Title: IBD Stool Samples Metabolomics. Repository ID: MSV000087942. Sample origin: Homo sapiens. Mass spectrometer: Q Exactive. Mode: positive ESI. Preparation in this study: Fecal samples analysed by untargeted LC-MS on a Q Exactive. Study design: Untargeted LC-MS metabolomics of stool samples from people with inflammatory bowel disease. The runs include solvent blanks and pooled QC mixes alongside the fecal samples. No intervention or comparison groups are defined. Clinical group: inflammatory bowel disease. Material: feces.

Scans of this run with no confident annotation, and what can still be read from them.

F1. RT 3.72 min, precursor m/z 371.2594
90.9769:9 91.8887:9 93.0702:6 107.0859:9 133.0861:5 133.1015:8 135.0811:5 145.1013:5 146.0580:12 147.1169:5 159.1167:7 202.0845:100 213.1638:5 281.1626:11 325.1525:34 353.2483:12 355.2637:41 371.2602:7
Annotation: Tentative composition C24H35O3+. A better scan would help confirm this. Some main peaks are unassigned, so the spectrum may be mixed.

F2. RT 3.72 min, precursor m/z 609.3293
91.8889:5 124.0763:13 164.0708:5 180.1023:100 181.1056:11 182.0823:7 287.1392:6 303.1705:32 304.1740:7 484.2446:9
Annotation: Likely formula C33H44N4O7 ([M+H]+, ion C33H45N4O7+). Likely class: Tetrapyrroles and derivatives. Confidence 0.86.
Ranked candidates for C33H44N4O7 [M+H]+: CCC1=C(C)C(Cc2[nH]c(Cc3[nH]c(CC4NC(=O)C(C)=C4CCO)c(C)c3CCC(=O)O)c(CCC(=O)O)c2C)NC1=O, p=0.30; CC=C1C(=O)NC(Cc2[nH]c(Cc3[nH]c(=CC4NC(=O)C(C)C4CC)c(=CO)c3CCC(=O)O)c(CCC(=O)O)c2C)C1C, p=0.04; CCC1C(=O)NC(Cc2[nH]c(Cc3[nH]c(C=C4NC(=O)C(C)C4CC)c(C)c3CCC(=O)O)c(CCC(=O)O)c2C)C1=CO, p=0.04; none of these, p=0.62
Annotated peaks: 124.0763 C7H10NO+; 164.0708 C9H10NO2+; 180.1023 C10H14NO2+; 182.0823 C9H12NO3+; 287.1392 C16H19N2O3+; 303.1705 C17H23N2O3+; 484.2446 C26H34N3O6+

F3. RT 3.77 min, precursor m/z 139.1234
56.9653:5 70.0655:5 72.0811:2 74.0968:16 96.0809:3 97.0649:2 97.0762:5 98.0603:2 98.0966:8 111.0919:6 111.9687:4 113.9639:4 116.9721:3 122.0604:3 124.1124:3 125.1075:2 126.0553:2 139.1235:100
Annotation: Tentative composition C8H15N2+. This spectrum alone may not be enough to confirm it. Confidence 0.73.
Annotated peaks: 70.0655 C4H8N+ (C4H7N lost); 72.0811 C4H10N+ (C4H5N lost); 74.0968 C4H12N+ (C4H3N lost); 96.0809 C6H10N+ (C2H5N lost); 97.0762 C5H9N2+ (C3H6 lost); 98.0966 C6H12N+ (C2H3N lost); 111.0919 C6H11N2+ (C2H4 lost); 125.1075 C7H13N2+ (CH2 lost); 139.1235 C8H15N2+ precursor

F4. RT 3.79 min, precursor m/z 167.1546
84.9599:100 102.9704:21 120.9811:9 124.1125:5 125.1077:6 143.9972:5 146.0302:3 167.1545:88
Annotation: Tentative composition C10H19N2+. This spectrum alone may not be enough to confirm it. Some main peaks are unassigned, so the spectrum may be mixed.

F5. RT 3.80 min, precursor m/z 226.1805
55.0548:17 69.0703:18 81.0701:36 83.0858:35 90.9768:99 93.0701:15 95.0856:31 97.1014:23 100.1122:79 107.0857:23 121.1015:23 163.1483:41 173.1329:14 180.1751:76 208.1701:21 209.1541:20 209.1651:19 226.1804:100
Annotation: Tentative composition C13H24NO2+. Confidence 0.88.
Annotated peaks: 55.0548 C4H7+; 69.0703 C5H9+; 81.0701 C6H9+; 83.0858 C6H11+; 93.0701 C7H9+; 95.0856 C7H11+; 97.1014 C7H13+; 100.1122 C6H14N+; 107.0857 C8H11+; 121.1015 C9H13+; 163.1483 C12H19+ (CH5NO2 lost); 173.1329 C13H17+ (2 H2O + NH3 lost); 180.1751 C12H22N+ (CH2O2 lost); 208.1701 C13H22NO+ (H2O lost); 209.1541 C13H21O2+ (NH3 lost); 226.1804 C13H24NO2+ precursor

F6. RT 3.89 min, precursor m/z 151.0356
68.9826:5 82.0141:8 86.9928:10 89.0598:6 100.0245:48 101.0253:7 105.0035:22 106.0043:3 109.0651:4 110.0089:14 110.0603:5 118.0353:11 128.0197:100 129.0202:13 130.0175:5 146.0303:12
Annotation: Reads as magnesium adduct ion (MgC5H7N2O2+). Confidence 0.79.

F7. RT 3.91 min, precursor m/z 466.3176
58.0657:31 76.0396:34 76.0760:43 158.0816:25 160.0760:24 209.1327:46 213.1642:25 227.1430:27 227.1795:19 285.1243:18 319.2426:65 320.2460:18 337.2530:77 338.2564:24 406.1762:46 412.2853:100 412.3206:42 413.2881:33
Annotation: Tentatively glycocholic acid, CC(CCC(=O)NCC(=O)O)C1CCC2C3C(O)CC4CC(O)CCC4(C)C3CC(O)C12C (C26H43NO6, [M+H]+). Confidence 0.51.
Ranked candidates for C26H43NO6 [M+H]+: glycocholic acid, CC(CCC(=O)NCC(=O)O)C1CCC2C3C(O)CC4CC(O)CCC4(C)C3CC(O)C12C, p=0.51; CC(CCC(=O)NCC(=O)O)C1CCC2C3(O)CCC4CC(O)CCC4(C)C3CC(O)C12C, p=0.07; glycohyocholic acid, CC(CCC(=O)NCC(=O)O)C1CCC2C3C(O)C(O)C4CC(O)CCC4(C)C3CCC12C, p=0.06; none of these, p=0.36
Annotated peaks: 58.0657 C3H8N+; 76.0396 C2H6NO2+; 76.0760 C3H10NO+; 158.0816 C7H12NO3+; 160.0760 C10H10NO+; 209.1327 C16H17+; 213.1642 C16H21+; 227.1430 C16H19O+; 227.1795 C17H23+; 319.2426 C24H31+; 337.2530 C24H33O+; 412.2853 C26H38NO3+ (3 H2O lost)

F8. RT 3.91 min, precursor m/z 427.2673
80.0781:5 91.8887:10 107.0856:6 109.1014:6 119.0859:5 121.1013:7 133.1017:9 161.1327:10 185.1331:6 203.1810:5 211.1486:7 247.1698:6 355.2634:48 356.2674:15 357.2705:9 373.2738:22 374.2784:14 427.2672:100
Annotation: Tentative composition C21H40NaO7+. Another ion of the same compound would help confirm this.

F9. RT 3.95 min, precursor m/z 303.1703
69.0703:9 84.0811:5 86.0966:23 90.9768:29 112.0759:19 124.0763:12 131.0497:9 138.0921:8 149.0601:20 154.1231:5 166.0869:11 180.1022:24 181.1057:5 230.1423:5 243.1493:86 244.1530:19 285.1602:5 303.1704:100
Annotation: Likely formula C17H22N2O3 ([M+H]+, ion C17H23N2O3+). A better scan would help confirm this. Confidence 0.84.
Ranked candidates for C17H22N2O3 [M+H]+: CCC1=C(C)C(=O)NC1=Cc1[nH]c(C)c(CCC(=O)O)c1C, p=0.23; none of these, p=0.77
Annotated peaks: 69.0703 C5H9+; 84.0811 C5H10N+; 86.0966 C5H12N+; 112.0759 C6H10NO+; 124.0763 C7H10NO+; 131.0497 C9H7O+; 138.0921 C8H12NO+; 149.0601 C9H9O2+; 154.1231 C9H16NO+; 166.0869 C9H12NO2+; 180.1022 C10H14NO2+; 243.1493 C15H19N2O+ (C2H4O2 lost); 285.1602 C17H21N2O2+ (H2O lost); 303.1704 C17H23N2O3+ precursor

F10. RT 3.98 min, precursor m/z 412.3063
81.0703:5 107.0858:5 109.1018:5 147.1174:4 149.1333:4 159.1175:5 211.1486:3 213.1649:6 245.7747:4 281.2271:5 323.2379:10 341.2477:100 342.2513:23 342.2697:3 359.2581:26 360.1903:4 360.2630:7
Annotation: Tentatively Norcholic acid, CC(CC(=O)O)C1CCC2C3C(O)CC4CC(O)CCC4(C)C3CC(O)C12C (C23H38O5, [M+NH4]+). Likely class: Steroids and steroid derivatives. Confidence 0.61.
Ranked candidates for C23H38O5 [M+NH4]+: Norcholic acid, CC(CC(=O)O)C1CCC2C3C(O)CC4CC(O)CCC4(C)C3CC(O)C12C, p=0.61; Noravicholic acid, CC(CC(=O)O)C1C(O)CC2C3C(O)CC4CC(O)CCC4(C)C3CCC21C, p=0.08; CC(CCC(=O)O)C1CCC2C1C(O)CC1C2C(O)CC2CC(O)CCC21C, p=0.05; CC12CCC(O)CC1CC(O)C1C2CC(O)C2(C)C(CCCC(=O)O)CCC12, p=0.03; CC(CCC(=O)O)C1CCC2C3C(O)CC4CC(O)CCC4C3CC(O)C12C, p=0.03; none of these, p=0.20
Annotated peaks: 81.0703 C6H9+; 107.0858 C8H11+; 109.1018 C8H13+; 159.1175 C12H15+; 213.1649 C16H21+; 281.2271 C21H29+; 323.2379 C23H31O+ (H11NO4 lost); 341.2477 C23H33O2+ (H9NO3 lost); 359.2581 C23H35O3+ (2 H2O + NH3 lost)

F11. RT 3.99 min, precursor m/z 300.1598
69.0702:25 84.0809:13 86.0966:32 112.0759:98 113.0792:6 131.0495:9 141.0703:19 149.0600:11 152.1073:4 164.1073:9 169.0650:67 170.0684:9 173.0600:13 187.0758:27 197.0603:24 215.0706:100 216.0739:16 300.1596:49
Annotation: Tentatively O=C(C=CC=CC=Cc1ccc(O)c(O)c1)N1CCCCC1 (C18H21NO3, [M+H]+). Confidence 0.56.
Ranked candidates for C18H21NO3 [M+H]+: O=C(C=CC=CC=Cc1ccc(O)c(O)c1)N1CCCCC1, p=0.56; none of these, p=0.44
Annotated peaks: 69.0702 C5H9+; 84.0809 C5H10N+; 86.0966 C5H12N+; 112.0759 C6H10NO+; 131.0495 C9H7O+; 141.0703 C11H9+; 149.0600 C9H9O2+; 152.1073 C9H14NO+; 164.1073 C10H14NO+; 169.0650 C12H9O+; 173.0600 C11H9O2+; 187.0758 C12H11O2+; 197.0603 C13H9O2+; 215.0706 C13H11O3+ (C5H11N lost); 300.1596 C18H22NO3+ precursor

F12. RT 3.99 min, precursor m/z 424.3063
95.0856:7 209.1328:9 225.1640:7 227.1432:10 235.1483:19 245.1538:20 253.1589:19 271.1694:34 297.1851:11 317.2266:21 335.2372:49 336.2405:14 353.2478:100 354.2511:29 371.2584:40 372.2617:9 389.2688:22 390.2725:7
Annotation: Tentatively 7-Ketodeoxycholic acid, CC(CCC(=O)O)C1CCC2C3C(=O)CC4CC(O)CCC4(C)C3CC(O)C12C (C24H38O5, [M+NH4]+). Likely class: Steroids and steroid derivatives. Confidence 0.67.
Ranked candidates for C24H38O5 [M+NH4]+: 7-Ketodeoxycholic acid, CC(CCC(=O)O)C1CCC2C3C(=O)CC4CC(O)CCC4(C)C3CC(O)C12C, p=0.67; none of these, p=0.33
Annotated peaks: 95.0856 C7H11+; 209.1328 C16H17+; 225.1640 C17H21+; 227.1432 C16H19O+; 335.2372 C24H31O+ (H11NO4 lost); 353.2478 C24H33O2+ (H9NO3 lost); 371.2584 C24H35O3+ (2 H2O + NH3 lost); 389.2688 C24H37O4+ (H2O + NH3 lost)

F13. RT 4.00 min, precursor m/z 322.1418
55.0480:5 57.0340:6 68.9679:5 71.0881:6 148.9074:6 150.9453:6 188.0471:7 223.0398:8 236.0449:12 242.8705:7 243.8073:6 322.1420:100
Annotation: Tentative composition C18H21NNaO3+.

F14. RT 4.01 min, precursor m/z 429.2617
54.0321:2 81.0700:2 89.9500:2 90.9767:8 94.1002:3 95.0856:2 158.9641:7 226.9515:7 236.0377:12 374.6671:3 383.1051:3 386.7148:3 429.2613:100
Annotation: Composition C24H38NaO5+; not identified further. A better scan would help confirm this.

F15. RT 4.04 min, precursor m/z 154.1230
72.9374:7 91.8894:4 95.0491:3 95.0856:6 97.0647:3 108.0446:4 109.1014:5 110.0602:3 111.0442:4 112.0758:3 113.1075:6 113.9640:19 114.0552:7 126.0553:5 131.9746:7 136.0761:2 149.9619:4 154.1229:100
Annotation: Tentative composition C9H16NO+. A better scan would help confirm this.
